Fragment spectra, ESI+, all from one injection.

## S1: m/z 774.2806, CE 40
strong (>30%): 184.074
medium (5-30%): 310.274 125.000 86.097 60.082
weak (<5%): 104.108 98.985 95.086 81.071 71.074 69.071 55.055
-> Low-mass fragments fit 86.097 C5H12N+, 60.082 C3H10N+. No confident formula. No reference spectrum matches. The spectrum may be mixed. RT 241 s.

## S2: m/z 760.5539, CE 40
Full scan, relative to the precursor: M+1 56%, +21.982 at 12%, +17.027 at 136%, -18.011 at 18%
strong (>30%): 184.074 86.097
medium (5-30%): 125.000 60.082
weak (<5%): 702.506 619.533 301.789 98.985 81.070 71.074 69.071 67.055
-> Low-mass fragments fit 86.097 C5H12N+, 60.082 C3H10N+. No confident formula. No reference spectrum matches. RT 247 s.

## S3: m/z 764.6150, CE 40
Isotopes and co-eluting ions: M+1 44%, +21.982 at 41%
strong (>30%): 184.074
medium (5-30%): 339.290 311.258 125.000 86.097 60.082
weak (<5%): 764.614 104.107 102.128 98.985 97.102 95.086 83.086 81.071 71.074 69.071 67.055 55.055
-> Low-mass fragments fit 86.097 C5H12N+, 60.082 C3H10N+. No confident formula. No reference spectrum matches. RT 252 s.

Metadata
Source: Homo sapiens
Instrument: Thermo Q Exactive HF hybrid Orbitrap
Strain: A549
Material: A549 cells
Treatment: mock infection (DMEM only)
Time: 4 days
Data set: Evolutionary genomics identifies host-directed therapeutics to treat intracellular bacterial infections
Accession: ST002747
